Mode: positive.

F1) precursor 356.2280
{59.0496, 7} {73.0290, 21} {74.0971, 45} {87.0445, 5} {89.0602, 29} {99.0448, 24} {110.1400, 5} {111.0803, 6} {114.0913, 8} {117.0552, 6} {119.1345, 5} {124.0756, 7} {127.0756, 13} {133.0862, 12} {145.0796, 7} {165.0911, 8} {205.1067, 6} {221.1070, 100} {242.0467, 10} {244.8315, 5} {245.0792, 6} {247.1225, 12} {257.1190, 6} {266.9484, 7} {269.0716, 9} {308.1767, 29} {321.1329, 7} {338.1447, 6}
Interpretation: Ion formula C15H34NO8+; adduct and structure open. A better scan would help confirm this. Retention 221 s.
Peak assignments: m/z 59.0496 C3H7O+; m/z 73.0290 C3H5O2+; m/z 87.0445 C4H7O2+; m/z 89.0602 C4H9O2+; m/z 99.0448 C5H7O2+; m/z 111.0803 C7H11O+; m/z 117.0552 C5H9O3+; m/z 127.0756 C7H11O2+; m/z 133.0862 C6H13O3+; m/z 165.0911 C10H13O2+

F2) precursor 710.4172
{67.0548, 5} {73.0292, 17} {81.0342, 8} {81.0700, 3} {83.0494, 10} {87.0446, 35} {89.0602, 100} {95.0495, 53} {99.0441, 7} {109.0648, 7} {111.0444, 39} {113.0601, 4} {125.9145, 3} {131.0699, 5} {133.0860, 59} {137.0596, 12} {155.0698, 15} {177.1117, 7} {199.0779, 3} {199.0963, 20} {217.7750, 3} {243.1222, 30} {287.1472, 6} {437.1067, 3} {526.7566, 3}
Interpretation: Fragments with one fitting formula: 133.0860 C6H13O3+, 111.0444 C6H7O2+, 109.0648 C7H9O+, 99.0441 C5H7O2+, 95.0495 C6H7O+, 89.0602 C4H9O2+, 87.0446 C4H7O2+, 83.0494 C5H7O+. No formula scored well. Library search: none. Retention 217 s.

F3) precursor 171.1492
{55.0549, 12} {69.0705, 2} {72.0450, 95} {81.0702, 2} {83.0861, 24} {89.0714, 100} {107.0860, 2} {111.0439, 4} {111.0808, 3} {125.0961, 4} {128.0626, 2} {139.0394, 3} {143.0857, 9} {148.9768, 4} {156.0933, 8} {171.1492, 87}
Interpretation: Likely formula C9H18N2O ([M+H]+, ion C9H19N2O+). Retention 214 s.
Candidates for C9H18N2O [M+H]+, with the chance of each: 3-Cyclohexyl-1,1-dimethylurea, CN(C)C(=O)NC1CCCCC1: 0.23; other: 0.77
Peak assignments: m/z 55.0549 C4H7+; m/z 72.0450 C3H6NO+ loss of C6H13N; m/z 83.0861 C6H11+ loss of C3H8N2O; m/z 89.0714 C3H9N2O+ loss of C6H10; m/z 171.1492 C9H19N2O+ (precursor)

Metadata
Source given for the study: environmental samples
Acquired on: Q Exactive HF
Preparation in this study: Solid phase extraction of river water on C18, HLB or PPL cartridges; analysis by LC-MS/MS on a Q Exactive HF.
Study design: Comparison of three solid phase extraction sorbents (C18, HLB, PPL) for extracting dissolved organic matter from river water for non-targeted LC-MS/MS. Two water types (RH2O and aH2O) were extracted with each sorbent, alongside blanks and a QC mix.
This injection: material: river water dissolved organic matter; extract: PPL solid phase extraction
Data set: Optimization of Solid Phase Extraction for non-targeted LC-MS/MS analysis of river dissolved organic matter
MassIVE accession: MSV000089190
